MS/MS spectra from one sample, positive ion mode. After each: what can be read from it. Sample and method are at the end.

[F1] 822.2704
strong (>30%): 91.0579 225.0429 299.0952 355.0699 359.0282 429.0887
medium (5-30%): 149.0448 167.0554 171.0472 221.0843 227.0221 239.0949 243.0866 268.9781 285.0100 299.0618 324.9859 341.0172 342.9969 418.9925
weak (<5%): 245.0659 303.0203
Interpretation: Likely siloxane background ion. (p = 0.95). Retention time: 12.3 min.

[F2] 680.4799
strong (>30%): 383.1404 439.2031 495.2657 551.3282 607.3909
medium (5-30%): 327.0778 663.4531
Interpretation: [M+NH4]+ of C42H63O4P, probably Tris(2,4-di-tert-butylphenyl)phosphate, CC(C)(C)c1ccc(OP(=O)(Oc2ccc(C(C)(C)C)cc2C(C)(C)C)Oc2ccc(C(C)(C)C)cc2C(C)(C)C)c(C(C)(C)C)c1. Class: Organic phosphoric acids and derivatives. (p = 0.84). Retention time: 12.3 min.
Fragment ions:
663.4531 C42H64O4P+ loss of NH3
607.3909 C38H56O4P+ loss of C4H11N
551.3282 C34H48O4P+
495.2657 C30H40O4P+
439.2031 C26H32O4P+
383.1404 C22H24O4P+
327.0778 C18H16O4P+
Chance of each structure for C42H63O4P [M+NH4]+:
Tris(2,4-di-tert-butylphenyl)phosphate, CC(C)(C)c1ccc(OP(=O)(Oc2ccc(C(C)(C)C)cc2C(C)(C)C)Oc2ccc(C(C)(C)C)cc2C(C)(C)C)c(C(C)(C)C)c1, p=84%
none of these, p=16%

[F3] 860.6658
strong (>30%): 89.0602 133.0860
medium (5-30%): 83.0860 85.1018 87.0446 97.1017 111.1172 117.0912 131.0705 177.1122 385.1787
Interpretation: [M+NH4]+ of C44H90O14; a weak lead is CCCCCCCCCCCCCCCCCCOCCOCCOCCOCCOCCOCCOCCOCCOCCOCCOCCOCCOCCO or something close to it. Class: Organooxygen compounds. (p = 0.60). Retention time: 12.4 min.
Fragment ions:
177.1122 C8H17O4+
133.0860 C6H13O3+
131.0705 C6H11O3+
117.0912 C6H13O2+
111.1172 C8H15+
97.1017 C7H13+
89.0602 C4H9O2+
87.0446 C4H7O2+
85.1018 C6H13+
83.0860 C6H11+
Chance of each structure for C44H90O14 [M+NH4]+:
CCCCCCCCCCCCCCCCCCOCCOCCOCCOCCOCCOCCOCCOCCOCCOCCOCCOCCOCCO, p=60%
none of these, p=40%

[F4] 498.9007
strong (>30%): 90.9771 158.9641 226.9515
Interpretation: Reads as salt cluster ion (C7H3O10F6Na6+). (p = 0.96). Retention time: 12.4 min.

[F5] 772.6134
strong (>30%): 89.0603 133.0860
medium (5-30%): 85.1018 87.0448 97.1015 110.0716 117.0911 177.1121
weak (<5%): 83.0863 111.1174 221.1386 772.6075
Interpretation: [M+NH4]+ of C40H82O12; probably CCCCCCCCCCCCCCCCCCOCCOCCOCCOCCOCCOCCOCCOCCOCCOCCOCCO or a near isomer. Class: Organooxygen compounds. (p = 0.71). Retention time: 12.4 min.
Fragment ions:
772.6075 precursor
221.1386 C10H21O5+
177.1121 C8H17O4+
133.0860 C6H13O3+
117.0911 C6H13O2+
111.1174 C8H15+
97.1015 C7H13+
89.0603 C4H9O2+
87.0448 C4H7O2+
85.1018 C6H13+
83.0863 C6H11+
Chance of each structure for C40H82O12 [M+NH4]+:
CCCCCCCCCCCCCCCCCCOCCOCCOCCOCCOCCOCCOCCOCCOCCOCCOCCO, p=71%
none of these, p=29%

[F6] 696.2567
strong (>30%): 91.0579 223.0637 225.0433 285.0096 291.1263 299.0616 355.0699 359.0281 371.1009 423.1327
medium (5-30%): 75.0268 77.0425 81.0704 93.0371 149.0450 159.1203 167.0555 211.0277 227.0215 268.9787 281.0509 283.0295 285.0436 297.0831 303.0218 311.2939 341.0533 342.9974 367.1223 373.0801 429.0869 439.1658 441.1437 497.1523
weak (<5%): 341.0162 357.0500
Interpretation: Likely siloxane background ion. (p = 0.95). Retention time: 12.4 min.

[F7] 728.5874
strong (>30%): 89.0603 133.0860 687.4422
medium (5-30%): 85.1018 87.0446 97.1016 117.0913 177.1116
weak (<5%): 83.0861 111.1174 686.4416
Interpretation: [M+NH4]+ of C38H78O11; a weak lead is CCCCCCCCCCCCCCCCCCOCCOCCOCCOCCOCCOCCOCCOCCOCCOCCO or something close to it. Class: Organooxygen compounds. (p = 0.52). Retention time: 12.5 min.
Fragment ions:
117.0913 C6H13O2+
111.1174 C8H15+
97.1016 C7H13+
87.0446 C4H7O2+
85.1018 C6H13+
83.0861 C6H11+
Chance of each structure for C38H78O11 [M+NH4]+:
CCCCCCCCCCCCCCCCCCOCCOCCOCCOCCOCCOCCOCCOCCOCCOCCO, p=36%
none of these, p=64%

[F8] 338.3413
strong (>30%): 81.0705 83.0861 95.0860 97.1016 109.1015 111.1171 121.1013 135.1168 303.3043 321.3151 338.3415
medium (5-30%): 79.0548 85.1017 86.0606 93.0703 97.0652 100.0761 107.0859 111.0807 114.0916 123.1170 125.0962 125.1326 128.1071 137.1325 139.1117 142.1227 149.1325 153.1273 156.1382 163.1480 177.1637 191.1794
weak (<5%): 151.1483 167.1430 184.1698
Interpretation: Ion C22H44NO+, likely [M+H]+ of C22H43NO; structure open. Class: Fatty Acyls. (p = 0.98). Retention time: 12.5 min.
Fragment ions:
338.3415 precursor
321.3151 C22H41O+ loss of NH3
303.3043 C22H39+ loss of H2O + NH3
184.1698 C11H22NO+
177.1637 C13H21+
167.1430 C11H19O+
163.1480 C12H19+
156.1382 C9H18NO+
153.1273 C10H17O+
151.1483 C11H19+
149.1325 C11H17+
142.1227 C8H16NO+
139.1117 C9H15O+
137.1325 C10H17+
135.1168 C10H15+
128.1071 C7H14NO+
125.1326 C9H17+
125.0962 C8H13O+
123.1170 C9H15+
121.1013 C9H13+
114.0916 C6H12NO+
111.1171 C8H15+
111.0807 C7H11O+
109.1015 C8H13+
107.0859 C8H11+
100.0761 C5H10NO+
97.1016 C7H13+
97.0652 C6H9O+
95.0860 C7H11+
93.0703 C7H9+
86.0606 C4H8NO+
85.1017 C6H13+
83.0861 C6H11+
81.0705 C6H9+
79.0548 C6H7+

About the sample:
Source given for the study: environmental samples
Acquired on: Q Exactive
Study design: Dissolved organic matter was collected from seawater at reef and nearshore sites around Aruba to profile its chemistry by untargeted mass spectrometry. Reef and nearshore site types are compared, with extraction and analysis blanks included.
Material: seawater dissolved organic matter
Extract: solid phase extraction (PPL), methanol elution
Method: C18 reverse phase, Q Exactive
Depth (m): 10
Setting: nearshore
Data set: DOM samples from Aruba 2019
